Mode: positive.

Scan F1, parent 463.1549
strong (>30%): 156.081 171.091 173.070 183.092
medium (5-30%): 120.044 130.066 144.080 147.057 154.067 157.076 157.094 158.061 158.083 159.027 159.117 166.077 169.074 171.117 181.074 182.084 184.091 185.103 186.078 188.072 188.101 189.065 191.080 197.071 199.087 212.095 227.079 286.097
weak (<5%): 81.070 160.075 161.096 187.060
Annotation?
Small ions: 171.117 C13H15+, 159.117 C12H15+, 157.076 C10H9N2+, 156.081 C11H10N+, 144.080 C10H10N+, 130.066 C9H8N+. Formula: undetermined. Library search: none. Observed at 5.7 min.

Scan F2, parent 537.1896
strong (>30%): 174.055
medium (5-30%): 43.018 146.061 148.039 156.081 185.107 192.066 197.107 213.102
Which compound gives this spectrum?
Small ions: 156.081 C11H10N+, 43.018 C2H3O+. Tentative formulas, best first: C21H33N2O14+ (100% of fragment height). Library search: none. Observed at 6.3 min.

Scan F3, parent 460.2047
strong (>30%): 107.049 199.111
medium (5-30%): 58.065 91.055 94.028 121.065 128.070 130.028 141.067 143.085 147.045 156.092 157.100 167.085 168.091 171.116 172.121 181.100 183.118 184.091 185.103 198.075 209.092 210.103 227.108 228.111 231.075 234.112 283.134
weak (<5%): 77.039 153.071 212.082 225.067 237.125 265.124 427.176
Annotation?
Small ions: 171.116 C13H15+, 157.100 C12H13+, 143.085 C11H11+, 91.055 C7H7+, 58.065 C3H8N+. Formula: undetermined. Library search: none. Observed at 6.0 min.

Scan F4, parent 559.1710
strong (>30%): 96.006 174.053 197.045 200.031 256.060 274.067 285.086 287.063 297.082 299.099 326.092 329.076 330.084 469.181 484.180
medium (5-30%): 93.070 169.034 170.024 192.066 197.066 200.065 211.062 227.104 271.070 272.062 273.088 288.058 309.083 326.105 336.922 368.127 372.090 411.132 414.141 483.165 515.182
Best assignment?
Precursor loses CO2 to 515.182. Small ions: 93.070 C7H9+. Formula: undetermined. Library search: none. Observed at 6.3 min.

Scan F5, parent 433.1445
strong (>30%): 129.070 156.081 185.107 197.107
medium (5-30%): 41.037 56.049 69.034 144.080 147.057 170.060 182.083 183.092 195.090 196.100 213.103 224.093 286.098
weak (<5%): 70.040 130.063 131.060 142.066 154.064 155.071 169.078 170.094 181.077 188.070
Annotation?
Small ions: 156.081 C11H10N+, 144.080 C10H10N+, 129.070 C10H9+, 56.049 C3H6N+, 41.037 C3H5+. Tentative formulas, best first: C17H25N2O11+ (91% of fragment height). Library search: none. Observed at 5.9 min.

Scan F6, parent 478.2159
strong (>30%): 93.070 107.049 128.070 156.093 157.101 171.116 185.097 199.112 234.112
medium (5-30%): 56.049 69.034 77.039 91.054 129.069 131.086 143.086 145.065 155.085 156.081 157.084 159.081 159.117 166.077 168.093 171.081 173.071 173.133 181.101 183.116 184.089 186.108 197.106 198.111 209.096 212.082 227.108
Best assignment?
Small ions: 173.133 C13H17+, 171.116 C13H15+, 159.117 C12H15+, 157.101 C12H13+, 156.081 C11H10N+, 155.085 C12H11+, 143.086 C11H11+, 131.086 C10H11+, 129.069 C10H9+, 93.070 C7H9+, 91.054 C7H7+, 77.039 C6H5+, 69.034 C4H5O+, 56.049 C3H6N+. Formula: undetermined. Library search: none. Observed at 6.2 min.

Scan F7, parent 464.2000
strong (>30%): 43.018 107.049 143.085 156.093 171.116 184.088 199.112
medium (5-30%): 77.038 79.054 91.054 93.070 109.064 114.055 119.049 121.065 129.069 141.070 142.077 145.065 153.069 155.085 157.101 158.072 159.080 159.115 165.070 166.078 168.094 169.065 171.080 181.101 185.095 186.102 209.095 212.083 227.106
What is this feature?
Small ions: 171.116 C13H15+, 157.101 C12H13+, 155.085 C12H11+, 143.085 C11H11+, 141.070 C11H9+, 129.069 C10H9+, 114.055 C5H8NO2+, 93.070 C7H9+, 91.054 C7H7+, 79.054 C6H7+, 77.038 C6H5+, 43.018 C2H3O+. Formula: undetermined. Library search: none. Observed at 5.6 min.

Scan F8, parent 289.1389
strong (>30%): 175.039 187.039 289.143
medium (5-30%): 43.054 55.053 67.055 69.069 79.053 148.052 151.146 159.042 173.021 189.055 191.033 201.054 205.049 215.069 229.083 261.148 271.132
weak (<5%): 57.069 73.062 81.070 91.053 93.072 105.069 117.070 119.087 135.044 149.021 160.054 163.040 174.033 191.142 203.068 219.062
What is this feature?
Small ions: 117.070 C9H9+, 105.069 C8H9+, 79.053 C6H7+, 67.055 C5H7+, 55.053 C4H7+, 43.054 C3H7+. Formula: undetermined. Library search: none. Observed at 6.0 min.

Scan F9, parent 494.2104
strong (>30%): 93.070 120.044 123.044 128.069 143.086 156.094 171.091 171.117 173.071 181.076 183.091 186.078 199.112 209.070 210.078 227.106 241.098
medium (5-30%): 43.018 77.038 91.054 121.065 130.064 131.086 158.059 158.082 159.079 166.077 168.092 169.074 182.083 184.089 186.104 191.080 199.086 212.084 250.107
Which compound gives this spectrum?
Reads as calcium adduct ion (CaC14H38N4O12+). Observed at 5.7 min.

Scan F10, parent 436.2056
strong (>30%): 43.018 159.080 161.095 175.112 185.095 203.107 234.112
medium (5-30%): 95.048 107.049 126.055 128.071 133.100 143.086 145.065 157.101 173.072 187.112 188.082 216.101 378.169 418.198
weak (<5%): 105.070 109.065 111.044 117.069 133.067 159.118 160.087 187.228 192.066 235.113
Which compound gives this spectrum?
Precursor loses H2O to 418.198. Small ions: 157.101 C12H13+, 143.086 C11H11+, 128.071 C6H10NO2+, 43.018 C2H3O+. Tentative formulas, best first: C21H30N3O7+ (97% of fragment height). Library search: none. Observed at 5.9 min.

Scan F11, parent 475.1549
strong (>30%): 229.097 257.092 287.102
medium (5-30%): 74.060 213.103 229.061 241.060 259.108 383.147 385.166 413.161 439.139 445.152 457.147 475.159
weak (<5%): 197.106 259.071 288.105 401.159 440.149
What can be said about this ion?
Small ions: 74.060 C3H8NO+. Tentative formulas, best first: C23H22F3N4O4+ (91% of fragment height). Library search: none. Observed at 5.6 min.

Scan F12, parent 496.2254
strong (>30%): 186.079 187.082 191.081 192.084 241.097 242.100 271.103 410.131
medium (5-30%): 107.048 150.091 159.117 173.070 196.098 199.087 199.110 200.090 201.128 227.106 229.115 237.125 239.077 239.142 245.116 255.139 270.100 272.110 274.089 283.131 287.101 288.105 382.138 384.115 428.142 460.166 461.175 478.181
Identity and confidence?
Small ions: 159.117 C12H15+. Formula: undetermined. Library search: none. Observed at 5.6 min.

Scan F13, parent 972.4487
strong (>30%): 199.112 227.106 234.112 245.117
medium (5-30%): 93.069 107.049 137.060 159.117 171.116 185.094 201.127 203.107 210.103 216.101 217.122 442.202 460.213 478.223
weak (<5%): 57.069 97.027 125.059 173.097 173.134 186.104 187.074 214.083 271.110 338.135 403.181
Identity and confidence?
Small ions: 171.116 C13H15+, 159.117 C12H15+, 93.069 C7H9+. Formula: undetermined. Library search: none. Observed at 5.8 min.

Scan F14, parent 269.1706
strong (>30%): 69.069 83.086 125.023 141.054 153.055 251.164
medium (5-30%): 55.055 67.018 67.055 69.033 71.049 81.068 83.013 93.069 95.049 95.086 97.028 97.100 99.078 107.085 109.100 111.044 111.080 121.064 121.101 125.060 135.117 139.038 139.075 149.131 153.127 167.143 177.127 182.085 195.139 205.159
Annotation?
Small ions: 97.100 C7H13+, 83.086 C6H11+, 69.069 C5H9+, 67.055 C5H7+, 55.055 C4H7+. Formula: undetermined. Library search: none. Observed at 5.7 min.

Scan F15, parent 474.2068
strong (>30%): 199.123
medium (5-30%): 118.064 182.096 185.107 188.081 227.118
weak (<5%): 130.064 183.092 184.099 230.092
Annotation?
Small ions: 118.064 C8H8N+. Tentative formulas, best first: C20H32N3O10+ (97% of fragment height). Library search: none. Observed at 5.7 min.

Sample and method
Organism: Penicillium atrosanguineum
Acquired on: 6545 Q-TOF LC/MS
Preparation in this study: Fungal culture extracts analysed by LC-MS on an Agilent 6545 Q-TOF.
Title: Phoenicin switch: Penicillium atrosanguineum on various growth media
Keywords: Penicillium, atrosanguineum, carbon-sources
